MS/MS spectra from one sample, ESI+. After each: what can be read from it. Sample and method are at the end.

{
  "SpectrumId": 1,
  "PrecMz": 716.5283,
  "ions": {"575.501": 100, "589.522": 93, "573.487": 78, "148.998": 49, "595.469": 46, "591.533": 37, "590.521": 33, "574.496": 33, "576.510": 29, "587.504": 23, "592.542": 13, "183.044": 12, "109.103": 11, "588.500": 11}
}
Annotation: Tentative composition C40H76O8P+. What was isolated is the M+1 isotope of that ion. (p = 0.73). Retention time: 10.4 min.

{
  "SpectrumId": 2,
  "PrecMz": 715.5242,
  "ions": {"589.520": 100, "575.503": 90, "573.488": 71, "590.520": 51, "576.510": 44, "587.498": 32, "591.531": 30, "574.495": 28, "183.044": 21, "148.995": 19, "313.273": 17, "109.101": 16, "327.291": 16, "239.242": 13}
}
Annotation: Ion C40H76O8P+, likely [M+H]+ of C40H75O8P; structure open. (p = 0.89). Retention time: 10.3 min.
Possible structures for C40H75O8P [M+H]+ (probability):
- CCCCCC=CCC=CCCCCCCCC(=O)OC(COC(=O)CCCCCCCCCCCCCCCC)COP(=O)(O)OCC 0.30
- CCCCCCC=CCC=CCCCCCCCC(=O)OC(COC(=O)CCCCCCCCCCCCCCC)COP(=O)(O)OCC 0.06
- not listed 0.64
Peaks:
- 109.101 = C8H13+
- 183.044 = C12H7O2+
- 313.273 = C19H37O3+
- 327.291 = C20H39O3+
- 573.488 = C37H65O4+ (loss of C3H11O4P)
- 575.503 = C37H67O4+ (loss of C3H9O4P)
- 576.510 = C37H68O4+•
- 589.520 = C38H69O4+ (loss of C2H7O4P)

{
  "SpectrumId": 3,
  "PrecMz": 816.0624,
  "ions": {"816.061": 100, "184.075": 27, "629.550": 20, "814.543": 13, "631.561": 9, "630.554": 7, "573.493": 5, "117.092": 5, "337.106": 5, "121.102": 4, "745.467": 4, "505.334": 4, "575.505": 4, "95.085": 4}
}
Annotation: By mass alone: 121.102 C9H13+, 117.092 C6H13O2+, 95.085 C7H11+. No formula scored well. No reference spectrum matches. Retention time: 10.4 min.

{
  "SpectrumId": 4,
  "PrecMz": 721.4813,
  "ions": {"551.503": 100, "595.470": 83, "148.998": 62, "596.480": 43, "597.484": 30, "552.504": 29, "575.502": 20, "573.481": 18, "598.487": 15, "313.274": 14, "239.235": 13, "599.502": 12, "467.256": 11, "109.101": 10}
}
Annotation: [M+Na]+ of C39H71O8P; probably CCC=CCC=CCC=CCCCCCCCC(=O)OC(COC(=O)CCCCCCCCCCCCCCC)COP(=O)(O)OCC or a near isomer. Likely class: Glycerophospholipids. (p = 0.87). Retention time: 8.4 min.
Possible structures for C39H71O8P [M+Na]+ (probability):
- CCC=CCC=CCC=CCCCCCCCC(=O)OC(COC(=O)CCCCCCCCCCCCCCC)COP(=O)(O)OCC 0.26
- CCCC=CCC=CCCCCCCCC(=O)OC(COC(=O)CCCCCCCC=CCCCCCCCC)COP(=O)(O)OCC 0.04
- CCC=CCC=CCC=CCCCCCCCCCC(=O)OC(COC(=O)CCCCCCCCCCCCC)COP(=O)(O)OCC 0.03
- not listed 0.67
Peaks:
- 109.101 = C8H13+
- 313.274 = C19H37O3+
- 597.484 = C37H66NaO4+ (loss of C2H5O4P)
- 599.502 = C37H68NaO4+ (loss of C2H3O4P)

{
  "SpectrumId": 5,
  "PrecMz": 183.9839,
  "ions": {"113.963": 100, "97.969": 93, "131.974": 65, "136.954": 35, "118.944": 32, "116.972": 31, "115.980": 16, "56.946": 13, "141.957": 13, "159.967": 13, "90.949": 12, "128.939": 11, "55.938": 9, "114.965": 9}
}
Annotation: Reads as inorganic or metal-containing ion. (p = 0.80). Retention time: 13.6 min.

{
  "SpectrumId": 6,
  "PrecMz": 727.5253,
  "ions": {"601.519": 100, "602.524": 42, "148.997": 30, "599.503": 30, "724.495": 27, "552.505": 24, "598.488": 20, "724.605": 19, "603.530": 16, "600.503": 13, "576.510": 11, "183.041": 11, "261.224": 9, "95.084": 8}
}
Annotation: Ion C41H76O8P+, likely [M+H]+ of C41H75O8P; structure open. (p = 0.72). Retention time: 9.7 min.
Possible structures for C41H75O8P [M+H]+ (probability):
- CCC=CCC=CCC=CCCCCCCCC(=O)OC(COC(=O)CCCCCCCCCCCCCCCCC)COP(=O)(O)OCC 0.30
- CCCCCC=CCC=CCCCCCCCCCC(=O)OC(COC(=O)CCCCCCCC=CCCCCCC)COP(=O)(O)OCC 0.11
- not listed 0.59
Peaks:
- 183.041 = C5H12O5P+
- 576.510 = C37H68O4+•
- 599.503 = C39H67O4+ (loss of C2H9O4P)
- 601.519 = C39H69O4+ (loss of C2H7O4P)

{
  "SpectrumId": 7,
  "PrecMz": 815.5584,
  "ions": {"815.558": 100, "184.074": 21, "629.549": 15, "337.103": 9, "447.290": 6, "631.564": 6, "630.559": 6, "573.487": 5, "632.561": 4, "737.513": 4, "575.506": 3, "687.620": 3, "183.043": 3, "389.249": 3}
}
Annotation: Losses from the precursor: C6H6 to 737.513. No formula scored well. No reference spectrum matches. Retention time: 10.4 min.

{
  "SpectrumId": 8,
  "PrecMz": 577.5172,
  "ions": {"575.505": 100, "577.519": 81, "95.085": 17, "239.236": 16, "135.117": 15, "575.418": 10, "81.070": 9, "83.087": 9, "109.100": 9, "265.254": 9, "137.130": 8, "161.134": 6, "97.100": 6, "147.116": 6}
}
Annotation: The ion is C37H69O4+. Retention time: 11.3 min.

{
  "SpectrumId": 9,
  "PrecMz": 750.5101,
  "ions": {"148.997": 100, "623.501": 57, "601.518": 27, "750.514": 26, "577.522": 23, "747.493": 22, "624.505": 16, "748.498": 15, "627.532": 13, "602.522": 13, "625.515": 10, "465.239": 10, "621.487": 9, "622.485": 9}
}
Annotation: Tentative composition C41H75NaO8P+. What was isolated is the M+1 isotope of that ion. (p = 0.65). Retention time: 10.3 min.

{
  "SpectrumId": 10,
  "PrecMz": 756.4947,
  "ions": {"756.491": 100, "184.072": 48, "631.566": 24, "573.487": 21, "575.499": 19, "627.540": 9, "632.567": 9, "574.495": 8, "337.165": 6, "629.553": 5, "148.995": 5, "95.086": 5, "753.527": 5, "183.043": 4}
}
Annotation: By mass alone: 95.086 C7H11+. No formula scored well. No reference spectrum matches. Retention time: 10.3 min.

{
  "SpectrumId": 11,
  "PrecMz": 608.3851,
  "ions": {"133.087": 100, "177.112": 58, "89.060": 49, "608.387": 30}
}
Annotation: Tentatively HO-PEG13-OH, OCCOCCOCCOCCOCCOCCOCCOCCOCCOCCOCCOCCOCCO (C26H54O14, [M+NH4]+). Likely class: Organooxygen compounds. (p = 0.56). Retention time: 3.9 min.
Possible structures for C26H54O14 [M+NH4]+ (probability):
- HO-PEG13-OH, OCCOCCOCCOCCOCCOCCOCCOCCOCCOCCOCCOCCOCCO 0.56
- not listed 0.44
Peaks:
- 89.060 = C4H9O2+
- 177.112 = C8H17O4+
- 608.387 = precursor

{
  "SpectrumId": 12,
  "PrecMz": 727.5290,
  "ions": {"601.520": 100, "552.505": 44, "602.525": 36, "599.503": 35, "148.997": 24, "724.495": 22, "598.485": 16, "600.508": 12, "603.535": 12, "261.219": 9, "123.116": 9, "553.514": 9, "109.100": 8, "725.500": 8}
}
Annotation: Ion C41H76O8P+, likely [M+H]+ of C41H75O8P; structure open. (p = 0.73). Retention time: 9.0 min.
Possible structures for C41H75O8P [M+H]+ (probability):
- CCC=CCC=CCC=CCCCCCCCC(=O)OC(COC(=O)CCCCCCCCCCCCCCCCC)COP(=O)(O)OCC 0.30
- CCCCCC=CCC=CCCCCCCCCCC(=O)OC(COC(=O)CCCCCCCC=CCCCCCC)COP(=O)(O)OCC 0.11
- not listed 0.59
Peaks:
- 599.503 = C39H67O4+ (loss of C2H9O4P)
- 601.520 = C39H69O4+ (loss of C2H7O4P)
- 603.535 = C39H71O4+ (loss of C2H5O4P)

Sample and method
Instrument: maXis
Method: solvent blank
Run type: blank
Study: GFOP - Food - Plate2 fruit vegetable
